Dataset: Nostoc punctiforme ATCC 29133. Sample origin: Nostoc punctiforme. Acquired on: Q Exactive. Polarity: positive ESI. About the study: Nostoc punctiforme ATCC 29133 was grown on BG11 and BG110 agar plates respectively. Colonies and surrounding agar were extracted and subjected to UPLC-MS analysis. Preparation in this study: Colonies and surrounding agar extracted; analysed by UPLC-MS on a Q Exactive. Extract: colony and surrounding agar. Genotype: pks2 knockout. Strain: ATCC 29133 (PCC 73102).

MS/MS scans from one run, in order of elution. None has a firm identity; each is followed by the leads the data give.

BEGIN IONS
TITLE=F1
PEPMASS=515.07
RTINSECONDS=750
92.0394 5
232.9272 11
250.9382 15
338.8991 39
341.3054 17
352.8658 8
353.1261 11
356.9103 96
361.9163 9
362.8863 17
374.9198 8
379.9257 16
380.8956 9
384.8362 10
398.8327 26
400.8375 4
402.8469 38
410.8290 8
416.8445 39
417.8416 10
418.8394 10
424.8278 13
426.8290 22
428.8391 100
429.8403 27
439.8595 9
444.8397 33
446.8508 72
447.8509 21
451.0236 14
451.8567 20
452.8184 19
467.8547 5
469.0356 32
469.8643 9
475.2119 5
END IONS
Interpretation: Likely inorganic or metal-containing ion. Confidence 0.80.

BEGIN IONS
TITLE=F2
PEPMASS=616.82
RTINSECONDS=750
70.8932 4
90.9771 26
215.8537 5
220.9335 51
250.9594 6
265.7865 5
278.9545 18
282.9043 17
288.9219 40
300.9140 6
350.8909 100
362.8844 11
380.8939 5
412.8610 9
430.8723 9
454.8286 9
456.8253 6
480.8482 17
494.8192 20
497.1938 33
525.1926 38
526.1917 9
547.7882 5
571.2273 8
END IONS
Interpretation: Likely inorganic or metal-containing ion. Confidence 0.80.

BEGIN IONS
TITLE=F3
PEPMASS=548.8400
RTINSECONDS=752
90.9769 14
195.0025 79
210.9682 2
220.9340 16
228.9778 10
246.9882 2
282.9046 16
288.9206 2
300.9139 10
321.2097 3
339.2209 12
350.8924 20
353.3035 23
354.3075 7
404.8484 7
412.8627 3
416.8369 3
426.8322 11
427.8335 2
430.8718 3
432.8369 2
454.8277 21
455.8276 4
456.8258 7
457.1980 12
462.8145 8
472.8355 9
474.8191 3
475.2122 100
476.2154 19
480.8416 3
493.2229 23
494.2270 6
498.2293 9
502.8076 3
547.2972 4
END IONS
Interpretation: Likely inorganic or metal-containing ion. This scan alone may not settle the call. Confidence 0.78.

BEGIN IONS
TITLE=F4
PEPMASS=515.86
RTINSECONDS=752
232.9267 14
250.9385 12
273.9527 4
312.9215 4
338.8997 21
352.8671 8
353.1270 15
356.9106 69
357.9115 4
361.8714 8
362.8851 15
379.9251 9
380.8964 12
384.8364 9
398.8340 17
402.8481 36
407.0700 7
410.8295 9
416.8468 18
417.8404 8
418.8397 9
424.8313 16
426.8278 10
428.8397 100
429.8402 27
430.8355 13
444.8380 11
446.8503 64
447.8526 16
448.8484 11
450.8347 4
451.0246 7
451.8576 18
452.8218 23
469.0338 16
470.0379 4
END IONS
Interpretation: Likely inorganic or metal-containing ion. Confidence 0.80.

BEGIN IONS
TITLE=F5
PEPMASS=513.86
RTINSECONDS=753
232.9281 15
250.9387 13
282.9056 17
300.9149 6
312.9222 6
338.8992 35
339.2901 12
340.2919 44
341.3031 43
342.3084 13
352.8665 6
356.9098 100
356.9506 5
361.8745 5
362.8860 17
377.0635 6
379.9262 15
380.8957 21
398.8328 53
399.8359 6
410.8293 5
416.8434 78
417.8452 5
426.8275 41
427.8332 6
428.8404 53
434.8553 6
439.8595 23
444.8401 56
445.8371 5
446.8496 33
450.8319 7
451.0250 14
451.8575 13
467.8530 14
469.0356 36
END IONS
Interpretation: Likely inorganic or metal-containing ion. Confidence 0.80.

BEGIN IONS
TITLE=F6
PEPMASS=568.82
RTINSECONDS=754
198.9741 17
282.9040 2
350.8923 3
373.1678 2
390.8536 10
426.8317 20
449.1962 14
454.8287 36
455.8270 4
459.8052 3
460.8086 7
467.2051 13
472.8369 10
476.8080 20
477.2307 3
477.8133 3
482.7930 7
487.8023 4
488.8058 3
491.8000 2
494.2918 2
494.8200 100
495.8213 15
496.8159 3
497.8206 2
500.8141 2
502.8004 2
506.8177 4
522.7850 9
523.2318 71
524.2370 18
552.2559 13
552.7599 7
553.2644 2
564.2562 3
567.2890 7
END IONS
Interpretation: Likely inorganic or metal-containing ion. Confidence 0.80.

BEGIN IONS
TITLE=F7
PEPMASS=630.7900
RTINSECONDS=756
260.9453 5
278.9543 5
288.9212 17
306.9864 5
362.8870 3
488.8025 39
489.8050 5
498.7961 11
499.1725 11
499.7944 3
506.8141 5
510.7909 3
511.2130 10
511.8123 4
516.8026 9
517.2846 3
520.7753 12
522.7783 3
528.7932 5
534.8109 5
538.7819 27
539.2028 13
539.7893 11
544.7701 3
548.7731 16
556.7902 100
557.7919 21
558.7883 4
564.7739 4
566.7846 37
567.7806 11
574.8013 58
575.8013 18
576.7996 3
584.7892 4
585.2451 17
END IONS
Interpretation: Likely inorganic or metal-containing ion. Confidence 0.80.

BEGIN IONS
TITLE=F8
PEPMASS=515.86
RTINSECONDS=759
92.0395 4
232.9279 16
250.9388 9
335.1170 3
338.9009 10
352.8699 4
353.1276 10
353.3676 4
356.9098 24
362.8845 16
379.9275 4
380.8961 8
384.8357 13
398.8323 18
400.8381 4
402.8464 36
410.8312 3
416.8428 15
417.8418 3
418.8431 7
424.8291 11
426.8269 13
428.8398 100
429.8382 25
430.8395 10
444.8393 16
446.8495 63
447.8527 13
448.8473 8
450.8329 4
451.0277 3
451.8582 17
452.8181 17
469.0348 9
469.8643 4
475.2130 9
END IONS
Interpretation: Likely inorganic or metal-containing ion. Confidence 0.80.
